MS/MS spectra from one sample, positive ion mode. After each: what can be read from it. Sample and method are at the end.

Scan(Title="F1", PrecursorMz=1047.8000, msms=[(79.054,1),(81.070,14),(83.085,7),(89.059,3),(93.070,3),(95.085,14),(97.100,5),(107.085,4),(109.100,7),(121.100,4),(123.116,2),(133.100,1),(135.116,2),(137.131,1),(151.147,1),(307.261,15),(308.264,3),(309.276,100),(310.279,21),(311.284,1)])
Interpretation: By mass alone: 109.100 C8H13+, 97.100 C7H13+, 95.085 C7H11+, 83.085 C6H11+, 81.070 C6H9+. Observed at 1252 s.

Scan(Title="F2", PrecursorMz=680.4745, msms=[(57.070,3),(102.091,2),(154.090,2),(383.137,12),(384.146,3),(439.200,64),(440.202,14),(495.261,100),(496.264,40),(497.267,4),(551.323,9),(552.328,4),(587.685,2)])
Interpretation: [M+NH4]+ of C42H63O4P; a weak lead is Tris(2,4-di-tert-butylphenyl)phosphate, CC(C)(C)c1ccc(OP(=O)(Oc2ccc(C(C)(C)C)cc2C(C)(C)C)Oc2ccc(C(C)(C)C)cc2C(C)(C)C)c(C(C)(C)C)c1 or something close to it. Confidence 0.62. Observed at 1254 s.
Ranked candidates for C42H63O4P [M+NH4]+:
Tris(2,4-di-tert-butylphenyl)phosphate, CC(C)(C)c1ccc(OP(=O)(Oc2ccc(C(C)(C)C)cc2C(C)(C)C)Oc2ccc(C(C)(C)C)cc2C(C)(C)C)c(C(C)(C)C)c1, p=47%
tris(3,5-ditert-butylphenyl) phosphate, CC(C)(C)c1cc(OP(=O)(Oc2cc(C(C)(C)C)cc(C(C)(C)C)c2)Oc2cc(C(C)(C)C)cc(C(C)(C)C)c2)cc(C(C)(C)C)c1, p=3%
something else, p=50%
Assigned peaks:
551.323 C34H48O4P+
495.261 C30H40O4P+
439.200 C26H32O4P+
383.137 C22H24O4P+

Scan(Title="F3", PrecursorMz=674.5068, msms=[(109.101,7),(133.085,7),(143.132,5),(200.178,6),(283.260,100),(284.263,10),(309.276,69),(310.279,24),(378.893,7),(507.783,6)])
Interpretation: Candidate ion formulas, none certain: C37H73NO7P+ (score 0.61, explains 57%). The first would be C37H72NO7P as [M+H]+. Under C37H73NO7P+: peaks explained: 309.276 C20H37O2+, 283.260 C18H35O2+, 109.101 C8H13+. Observed at 1255 s.

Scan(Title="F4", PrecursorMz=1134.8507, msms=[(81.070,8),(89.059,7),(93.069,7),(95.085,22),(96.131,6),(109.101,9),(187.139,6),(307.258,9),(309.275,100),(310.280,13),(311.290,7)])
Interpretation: By mass alone: 109.101 C8H13+, 95.085 C7H11+, 93.069 C7H9+, 89.059 C4H9O2+, 81.070 C6H9+. Observed at 1255 s.

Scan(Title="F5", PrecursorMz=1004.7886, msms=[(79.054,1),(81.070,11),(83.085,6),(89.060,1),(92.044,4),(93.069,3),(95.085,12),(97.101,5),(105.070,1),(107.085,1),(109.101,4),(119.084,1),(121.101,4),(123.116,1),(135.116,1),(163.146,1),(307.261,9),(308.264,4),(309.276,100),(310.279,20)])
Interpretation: Ion C56H110NO13+, likely [M+NH4]+ of C56H106O13; structure open. Confidence 0.75. Observed at 1256 s.
Ranked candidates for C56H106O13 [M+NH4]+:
CCCCCCCCC=CCCCCCCCC(=O)OCCOCCOCCOCCOCCOCCOCCOCCOCCOCCOC(=O)CCCCCCCC=CCCCCCCCC (in silico), p=14%
something else, p=86%
Assigned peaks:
309.276 C20H37O2+
307.261 C20H35O2+
121.101 C9H13+
109.101 C8H13+
97.101 C7H13+
95.085 C7H11+
83.085 C6H11+
81.070 C6H9+

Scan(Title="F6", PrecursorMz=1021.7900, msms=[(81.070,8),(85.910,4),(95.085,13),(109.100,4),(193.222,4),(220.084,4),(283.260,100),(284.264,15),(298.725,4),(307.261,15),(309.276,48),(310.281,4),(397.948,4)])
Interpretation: By mass alone: 95.085 C7H11+, 81.070 C6H9+. Observed at 1257 s.

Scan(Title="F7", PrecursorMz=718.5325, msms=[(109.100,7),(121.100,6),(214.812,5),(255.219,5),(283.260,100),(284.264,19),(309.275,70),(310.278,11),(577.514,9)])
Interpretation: Ion formula probably C39H77NO8P+. Confidence 0.54. Observed at 1257 s.
Assigned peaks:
577.514 C37H69O4+
309.275 C20H37O2+
283.260 C18H35O2+
121.100 C9H13+
109.100 C8H13+

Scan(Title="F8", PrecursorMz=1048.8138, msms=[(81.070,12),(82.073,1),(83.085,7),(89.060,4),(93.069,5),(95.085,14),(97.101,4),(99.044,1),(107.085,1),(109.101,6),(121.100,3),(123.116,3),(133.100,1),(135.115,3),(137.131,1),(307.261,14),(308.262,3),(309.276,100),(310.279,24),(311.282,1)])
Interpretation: Ion C58H114NO14+, likely [M+NH4]+ of C58H110O14; structure open. Confidence 0.88. Observed at 1258 s.
Ranked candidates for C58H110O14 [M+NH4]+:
CCCCCCCCC=CCCCCCCCC(=O)OCCOCCOCCOCCOCCOCCOCCOCCOCCOCCOCCOC(=O)CCCCCCCC=CCCCCCCCC (in silico), p=20%
something else, p=80%
Assigned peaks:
309.276 C20H37O2+
307.261 C20H35O2+
109.101 C8H13+
95.085 C7H11+
93.069 C7H9+
83.085 C6H11+
81.070 C6H9+

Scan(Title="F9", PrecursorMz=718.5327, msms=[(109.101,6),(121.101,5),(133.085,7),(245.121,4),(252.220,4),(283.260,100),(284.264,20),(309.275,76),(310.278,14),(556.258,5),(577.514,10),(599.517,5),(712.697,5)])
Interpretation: Ion formula probably C39H77NO8P+. Confidence 0.54. Observed at 1259 s.
Assigned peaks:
577.514 C37H69O4+
309.275 C20H37O2+
283.260 C18H35O2+
121.101 C9H13+
109.101 C8H13+

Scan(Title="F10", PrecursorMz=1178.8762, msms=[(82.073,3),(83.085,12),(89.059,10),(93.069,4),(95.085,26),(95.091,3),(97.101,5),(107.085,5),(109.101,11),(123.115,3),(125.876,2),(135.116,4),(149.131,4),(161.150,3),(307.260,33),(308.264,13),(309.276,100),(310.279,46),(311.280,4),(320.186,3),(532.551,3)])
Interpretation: By mass alone: 109.101 C8H13+, 97.101 C7H13+, 95.085 C7H11+, 89.059 C4H9O2+, 83.085 C6H11+. Observed at 1260 s.

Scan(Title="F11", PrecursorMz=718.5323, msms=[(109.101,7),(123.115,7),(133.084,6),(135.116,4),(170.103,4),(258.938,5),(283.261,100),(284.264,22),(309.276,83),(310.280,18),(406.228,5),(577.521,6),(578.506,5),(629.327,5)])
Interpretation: Ion formula probably C39H77NO8P+. Confidence 0.54. Observed at 1260 s.
Assigned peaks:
309.276 C20H37O2+
283.261 C18H35O2+
135.116 C10H15+
123.115 C9H15+
109.101 C8H13+

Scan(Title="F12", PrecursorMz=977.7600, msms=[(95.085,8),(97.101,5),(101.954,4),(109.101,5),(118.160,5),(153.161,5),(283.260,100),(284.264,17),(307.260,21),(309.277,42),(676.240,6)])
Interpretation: By mass alone: 109.101 C8H13+, 97.101 C7H13+, 95.085 C7H11+. Observed at 1260 s.

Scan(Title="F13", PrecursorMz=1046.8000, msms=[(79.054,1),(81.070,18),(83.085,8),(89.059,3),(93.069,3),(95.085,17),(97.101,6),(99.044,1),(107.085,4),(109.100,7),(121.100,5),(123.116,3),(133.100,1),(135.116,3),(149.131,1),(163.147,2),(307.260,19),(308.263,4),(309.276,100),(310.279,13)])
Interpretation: By mass alone: 121.100 C9H13+, 109.100 C8H13+, 97.101 C7H13+, 95.085 C7H11+, 83.085 C6H11+, 81.070 C6H9+. Observed at 1261 s.

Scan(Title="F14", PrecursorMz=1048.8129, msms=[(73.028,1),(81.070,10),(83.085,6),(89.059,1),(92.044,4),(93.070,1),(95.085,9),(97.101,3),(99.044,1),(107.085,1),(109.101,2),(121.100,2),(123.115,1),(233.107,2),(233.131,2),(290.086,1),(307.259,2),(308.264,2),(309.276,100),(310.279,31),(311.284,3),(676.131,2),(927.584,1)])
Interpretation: Ion C58H114NO14+, likely [M+NH4]+ of C58H110O14; structure open. Confidence 0.88. Observed at 1261 s.
Ranked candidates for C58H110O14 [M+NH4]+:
CCCCCCCCC=CCCCCCCCC(=O)OCCOCCOCCOCCOCCOCCOCCOCCOCCOCCOCCOC(=O)CCCCCCCC=CCCCCCCCC (in silico), p=20%
something else, p=80%
Assigned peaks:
309.276 C20H37O2+
95.085 C7H11+
83.085 C6H11+
81.070 C6H9+

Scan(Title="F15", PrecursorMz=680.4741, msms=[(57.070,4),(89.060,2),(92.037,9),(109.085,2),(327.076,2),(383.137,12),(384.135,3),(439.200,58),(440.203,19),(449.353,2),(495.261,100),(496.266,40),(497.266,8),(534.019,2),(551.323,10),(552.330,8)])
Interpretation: [M+NH4]+ of C42H63O4P; a weak lead is Tris(2,4-di-tert-butylphenyl)phosphate, CC(C)(C)c1ccc(OP(=O)(Oc2ccc(C(C)(C)C)cc2C(C)(C)C)Oc2ccc(C(C)(C)C)cc2C(C)(C)C)c(C(C)(C)C)c1 or something close to it. Confidence 0.63. Observed at 1262 s.
Ranked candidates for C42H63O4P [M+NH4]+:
Tris(2,4-di-tert-butylphenyl)phosphate, CC(C)(C)c1ccc(OP(=O)(Oc2ccc(C(C)(C)C)cc2C(C)(C)C)Oc2ccc(C(C)(C)C)cc2C(C)(C)C)c(C(C)(C)C)c1, p=21%
tris(3,5-ditert-butylphenyl) phosphate, CC(C)(C)c1cc(OP(=O)(Oc2cc(C(C)(C)C)cc(C(C)(C)C)c2)Oc2cc(C(C)(C)C)cc(C(C)(C)C)c2)cc(C(C)(C)C)c1, p=5%
something else, p=74%
Assigned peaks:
551.323 C34H48O4P+
495.261 C30H40O4P+
439.200 C26H32O4P+
383.137 C22H24O4P+
57.070 C4H9+

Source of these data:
Organism: Theonella swinhoei
Instrument: Q Exactive
Study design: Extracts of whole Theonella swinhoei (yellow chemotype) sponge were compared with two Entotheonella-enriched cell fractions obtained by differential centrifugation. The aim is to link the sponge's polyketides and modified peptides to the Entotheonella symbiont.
Strain: yellow chemotype
Project: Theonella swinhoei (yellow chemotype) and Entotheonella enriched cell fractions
